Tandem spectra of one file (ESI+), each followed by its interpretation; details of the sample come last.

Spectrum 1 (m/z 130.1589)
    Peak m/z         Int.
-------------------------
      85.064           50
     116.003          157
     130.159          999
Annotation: Ion formula C8H20N+; adduct and structure open. This scan alone may not settle the call. tR 68 s.

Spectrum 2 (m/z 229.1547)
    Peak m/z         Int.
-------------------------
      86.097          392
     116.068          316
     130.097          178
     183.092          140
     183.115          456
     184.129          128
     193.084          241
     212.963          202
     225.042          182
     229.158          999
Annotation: Ion formula C11H21N2O3+; adduct and structure open. This scan alone may not settle the call. tR 69 s.

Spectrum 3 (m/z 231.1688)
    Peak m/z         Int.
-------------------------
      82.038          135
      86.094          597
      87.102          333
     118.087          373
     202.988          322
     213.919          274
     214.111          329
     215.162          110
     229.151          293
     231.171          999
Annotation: By mass alone: 118.087 C5H12NO2+. tR 71 s.

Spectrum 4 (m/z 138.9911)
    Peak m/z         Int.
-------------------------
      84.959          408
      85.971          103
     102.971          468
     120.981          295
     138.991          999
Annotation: Likely calcium adduct ion: CaCH7O5+. (p = 0.79). tR 71 s.

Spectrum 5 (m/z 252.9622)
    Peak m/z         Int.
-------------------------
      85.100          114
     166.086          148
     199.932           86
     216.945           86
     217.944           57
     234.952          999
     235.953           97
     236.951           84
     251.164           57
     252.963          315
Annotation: Likely inorganic or metal-containing ion. (p = 0.80). tR 71 s.

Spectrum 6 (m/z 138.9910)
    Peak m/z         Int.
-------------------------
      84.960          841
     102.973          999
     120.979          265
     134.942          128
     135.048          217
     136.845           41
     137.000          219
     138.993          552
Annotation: Likely calcium adduct ion: CaCH7O5+. (p = 0.79). tR 72 s.

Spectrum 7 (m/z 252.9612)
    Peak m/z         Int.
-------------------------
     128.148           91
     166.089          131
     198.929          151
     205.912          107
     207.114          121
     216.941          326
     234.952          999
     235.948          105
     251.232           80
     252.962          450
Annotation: Likely inorganic or metal-containing ion. (p = 0.80). tR 72 s.

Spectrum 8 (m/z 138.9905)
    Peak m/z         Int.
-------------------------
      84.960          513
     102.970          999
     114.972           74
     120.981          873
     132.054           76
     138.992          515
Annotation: Likely inorganic or metal-containing ion. (p = 0.80). tR 75 s.

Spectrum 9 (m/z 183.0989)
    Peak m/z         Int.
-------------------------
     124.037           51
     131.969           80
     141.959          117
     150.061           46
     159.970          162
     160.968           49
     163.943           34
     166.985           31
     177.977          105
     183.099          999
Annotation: Likely inorganic or metal-containing ion. This scan alone may not settle the call. (p = 0.77). tR 76 s.

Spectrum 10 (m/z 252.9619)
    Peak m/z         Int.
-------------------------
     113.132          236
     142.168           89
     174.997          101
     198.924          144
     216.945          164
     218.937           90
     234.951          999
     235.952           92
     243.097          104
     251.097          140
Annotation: Likely inorganic or metal-containing ion. This scan alone may not settle the call. (p = 0.73). tR 76 s.

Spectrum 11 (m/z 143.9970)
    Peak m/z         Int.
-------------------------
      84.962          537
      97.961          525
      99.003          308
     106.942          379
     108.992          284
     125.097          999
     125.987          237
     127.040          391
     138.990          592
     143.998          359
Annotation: Likely inorganic or metal-containing ion. This scan alone may not settle the call. (p = 0.70). tR 77 s.

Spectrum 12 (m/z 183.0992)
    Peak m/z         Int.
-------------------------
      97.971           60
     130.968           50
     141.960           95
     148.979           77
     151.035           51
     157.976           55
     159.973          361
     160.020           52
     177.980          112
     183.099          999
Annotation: Likely inorganic or metal-containing ion. (p = 0.80). tR 77 s.

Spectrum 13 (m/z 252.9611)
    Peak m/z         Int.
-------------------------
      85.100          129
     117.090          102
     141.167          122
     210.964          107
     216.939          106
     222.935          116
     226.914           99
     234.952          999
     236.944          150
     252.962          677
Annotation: Likely inorganic or metal-containing ion. This scan alone may not settle the call. (p = 0.78). tR 78 s.

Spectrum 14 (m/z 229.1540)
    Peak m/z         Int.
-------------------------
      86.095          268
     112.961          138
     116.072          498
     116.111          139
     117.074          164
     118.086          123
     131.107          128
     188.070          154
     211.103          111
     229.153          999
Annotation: C11H21N2O3+; most likely C11H20N2O3 as [M+H]+. No structure assigned. Class: Carboxylic acids and derivatives. (p = 0.70). tR 79 s.
Possible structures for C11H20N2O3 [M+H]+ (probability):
H-Ile-Pro-OH, CCC(C)C(N)C(=O)N1CCCC1C(=O)O, p=11%
Leucylproline, CC(C)CC(N)C(=O)N1CCCC1C(=O)O, p=5%
not listed, p=84%
Peaks:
229.153 = C11H21N2O3+ (precursor)
131.107 = C7H15O2+ (loss of C4H6N2O)
118.086 = C5H12NO2+
116.072 = C5H10NO2+
86.095 = C5H12N+

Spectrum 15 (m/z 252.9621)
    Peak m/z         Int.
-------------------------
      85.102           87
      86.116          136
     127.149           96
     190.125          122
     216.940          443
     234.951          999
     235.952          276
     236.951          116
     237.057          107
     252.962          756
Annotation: Likely inorganic or metal-containing ion. (p = 0.80). tR 79 s.

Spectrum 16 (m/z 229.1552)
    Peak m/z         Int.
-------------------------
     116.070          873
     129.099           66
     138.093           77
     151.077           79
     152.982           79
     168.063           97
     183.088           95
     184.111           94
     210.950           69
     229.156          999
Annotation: Best ion formula, uncertain: C11H21N2O3+. (p = 0.64). tR 82 s.
Possible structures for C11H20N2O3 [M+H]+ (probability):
H-Ile-Pro-OH, CCC(C)C(N)C(=O)N1CCCC1C(=O)O, p=13%
not listed, p=87%
Peaks:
229.156 = C11H21N2O3+ (precursor)
151.077 = C9H11O2+ (loss of C2H10N2O)
138.093 = C8H12NO+ (loss of C3H9NO2)
116.070 = C5H10NO2+

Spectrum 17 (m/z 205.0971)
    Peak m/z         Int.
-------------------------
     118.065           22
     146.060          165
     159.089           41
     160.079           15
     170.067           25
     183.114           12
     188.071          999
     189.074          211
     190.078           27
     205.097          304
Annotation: Likely Tryptophan, NC(Cc1c[nH]c2ccccc12)C(=O)O (C11H12N2O2, [M+H]+). This scan alone may not settle the call. (p = 0.72). tR 83 s.
Possible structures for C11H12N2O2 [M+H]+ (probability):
Tryptophan, NC(Cc1c[nH]c2ccccc12)C(=O)O, p=72%
not listed, p=28%
Peaks:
205.097 = C11H13N2O2+ (precursor)
188.071 = C11H10NO2+ (loss of NH3)
146.060 = C9H8NO+ (loss of C2H5NO)

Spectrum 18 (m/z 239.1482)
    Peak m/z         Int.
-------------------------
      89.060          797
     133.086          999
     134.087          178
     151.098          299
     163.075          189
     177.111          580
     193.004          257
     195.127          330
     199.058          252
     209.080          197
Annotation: Ranked ion formulas (unconfirmed): C10H23O6+, score 0.77. If right, neutral C10H22O6, [M+H]+. If C10H23O6+: assigned ions: 177.111 C8H17O4+, 151.098 C6H15O4+, 133.086 C6H13O3+, 89.060 C4H9O2+. tR 83 s.

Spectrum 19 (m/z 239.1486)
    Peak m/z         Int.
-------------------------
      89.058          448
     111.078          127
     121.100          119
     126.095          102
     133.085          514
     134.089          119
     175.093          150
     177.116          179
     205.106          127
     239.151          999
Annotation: Likely pentaethylene glycol, OCCOCCOCCOCCOCCO (C10H22O6, [M+H]+). This scan alone may not settle the call. (p = 0.86). tR 85 s.
Possible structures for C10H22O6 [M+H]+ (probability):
pentaethylene glycol, OCCOCCOCCOCCOCCO, p=86%
not listed, p=14%
Peaks:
239.151 = C10H23O6+ (precursor)
205.106 = C9H17O5+ (loss of CH6O)
133.085 = C6H13O3+ from *CCOCCOCCO
121.100 = C9H13+
89.058 = C4H9O2+ from *CCOCCO

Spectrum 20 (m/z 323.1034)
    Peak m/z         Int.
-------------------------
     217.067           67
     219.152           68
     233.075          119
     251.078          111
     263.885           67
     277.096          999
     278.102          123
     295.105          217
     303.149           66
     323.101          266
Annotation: C18H15N2O4+; most likely C18H14N2O4 as [M+H]+. No structure assigned. This scan alone may not settle the call. (p = 0.70). tR 85 s.
Possible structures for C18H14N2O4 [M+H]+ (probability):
CC(C(=O)O)N1C(=O)c2ccccc2N2C(=O)c3ccccc3C21 (in silico), p=12%
not listed, p=88%
Peaks:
323.101 = C18H15N2O4+ (precursor)
295.105 = C17H15N2O3+ (loss of CO)
277.096 = C17H13N2O2+ (loss of CH2O2)
217.067 = C16H9O+

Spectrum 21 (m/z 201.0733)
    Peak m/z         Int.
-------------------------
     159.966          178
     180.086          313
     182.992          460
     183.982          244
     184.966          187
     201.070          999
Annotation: Likely inorganic or metal-containing ion. This scan alone may not settle the call. (p = 0.78). tR 85 s.

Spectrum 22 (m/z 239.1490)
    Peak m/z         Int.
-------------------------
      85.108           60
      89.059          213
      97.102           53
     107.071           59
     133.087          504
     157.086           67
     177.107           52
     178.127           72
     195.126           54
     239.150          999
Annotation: Likely pentaethylene glycol, OCCOCCOCCOCCOCCO (C10H22O6, [M+H]+). Class: Organooxygen compounds. This scan alone may not settle the call. (p = 0.86). tR 86 s.
Possible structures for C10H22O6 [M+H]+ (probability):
pentaethylene glycol, OCCOCCOCCOCCOCCO, p=86%
not listed, p=14%
Peaks:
239.150 = C10H23O6+ (precursor)
157.086 = C8H13O3+ (loss of C2H10O3)
133.087 = C6H13O3+ from *CCOCCOCCO
107.071 = C4H11O3+ from *OCCOCCO
97.102 = C7H13+
89.059 = C4H9O2+ from *CCOCCO

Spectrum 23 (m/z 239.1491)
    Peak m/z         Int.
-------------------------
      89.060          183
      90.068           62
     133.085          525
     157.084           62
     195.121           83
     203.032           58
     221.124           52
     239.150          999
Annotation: Likely pentaethylene glycol, OCCOCCOCCOCCOCCO (C10H22O6, [M+H]+). (p = 0.88). tR 87 s.
Possible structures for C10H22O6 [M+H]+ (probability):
pentaethylene glycol, OCCOCCOCCOCCOCCO, p=88%
not listed, p=12%
Peaks:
239.150 = C10H23O6+ (precursor)
195.121 = C8H19O5+ (loss of C2H4O)
157.084 = C8H13O3+ (loss of C2H10O3)
133.085 = C6H13O3+ from *CCOCCOCCO
89.060 = C4H9O2+ from *CCOCCO

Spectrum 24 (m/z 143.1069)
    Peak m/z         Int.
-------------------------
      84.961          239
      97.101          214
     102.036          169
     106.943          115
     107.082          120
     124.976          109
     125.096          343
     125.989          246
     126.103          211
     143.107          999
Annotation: C8H15O2+; most likely C8H14O2 as [M+H]+. No structure assigned. tR 89 s.

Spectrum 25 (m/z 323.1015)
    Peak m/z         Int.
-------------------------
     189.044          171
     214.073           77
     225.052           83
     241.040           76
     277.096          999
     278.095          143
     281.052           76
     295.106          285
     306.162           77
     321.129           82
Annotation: Best ion formula, uncertain: C18H15N2O4+. This scan alone may not settle the call. (p = 0.74). tR 89 s.
Peaks:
295.106 = C17H15N2O3+ (loss of CO)
277.096 = C17H13N2O2+ (loss of CH2O2)

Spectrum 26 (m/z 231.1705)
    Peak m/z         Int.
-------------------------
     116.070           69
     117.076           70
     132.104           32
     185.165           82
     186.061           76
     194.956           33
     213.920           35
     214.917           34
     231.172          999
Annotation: C11H23N2O3+; most likely C11H22N2O3 as [M+H]+. No structure assigned. tR 96 s.

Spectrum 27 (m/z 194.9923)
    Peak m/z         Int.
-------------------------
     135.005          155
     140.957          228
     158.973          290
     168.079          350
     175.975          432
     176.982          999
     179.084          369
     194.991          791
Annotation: Ion formula C6H4NaO6+; adduct and structure open. This scan alone may not settle the call. tR 96 s.

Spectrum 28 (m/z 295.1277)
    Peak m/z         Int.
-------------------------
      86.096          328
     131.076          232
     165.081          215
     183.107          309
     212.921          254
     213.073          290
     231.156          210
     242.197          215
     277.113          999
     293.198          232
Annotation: Best ion formula, uncertain: C14H19N2O5+. This scan alone may not settle the call. Some main peaks are unassigned, so the spectrum may be mixed. tR 98 s.

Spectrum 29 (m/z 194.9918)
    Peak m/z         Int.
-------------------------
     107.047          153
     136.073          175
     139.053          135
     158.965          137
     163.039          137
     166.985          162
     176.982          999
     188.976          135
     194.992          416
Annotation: Likely inorganic or metal-containing ion. (p = 0.80). tR 99 s.

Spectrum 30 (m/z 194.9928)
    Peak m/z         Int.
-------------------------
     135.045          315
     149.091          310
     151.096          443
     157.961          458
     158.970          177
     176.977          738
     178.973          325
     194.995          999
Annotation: Likely inorganic or metal-containing ion. This scan alone may not settle the call. (p = 0.70). tR 101 s.

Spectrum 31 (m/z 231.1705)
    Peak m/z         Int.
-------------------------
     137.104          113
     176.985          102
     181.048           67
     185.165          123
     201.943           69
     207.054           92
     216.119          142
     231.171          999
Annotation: Best ion formula, uncertain: C11H23N2O3+. This scan alone may not settle the call. tR 106 s.

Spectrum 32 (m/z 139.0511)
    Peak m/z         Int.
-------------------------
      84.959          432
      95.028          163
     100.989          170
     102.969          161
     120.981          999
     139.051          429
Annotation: Likely inorganic or metal-containing ion. This scan alone may not settle the call. (p = 0.78). tR 106 s.

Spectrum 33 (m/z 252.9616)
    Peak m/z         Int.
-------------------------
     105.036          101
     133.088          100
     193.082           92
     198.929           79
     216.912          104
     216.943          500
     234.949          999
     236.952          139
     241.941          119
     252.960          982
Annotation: Likely inorganic or metal-containing ion. (p = 0.80). tR 109 s.

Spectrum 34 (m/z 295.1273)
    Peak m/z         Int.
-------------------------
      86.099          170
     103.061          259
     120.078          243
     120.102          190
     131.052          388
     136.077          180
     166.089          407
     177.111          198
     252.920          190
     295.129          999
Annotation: Best ion formula, uncertain: C14H19N2O5+. tR 110 s.

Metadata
Organism or sample type: Homo sapiens
MS platform: maXis
Sample metadata: material: facial skin swab; clinical group: healthy; extract: ethanol-water 1:1; method: C18 reverse phase, ESI positive, maXis
Project: Shiseido skin samples
Tags: skin, beauty products
Accession: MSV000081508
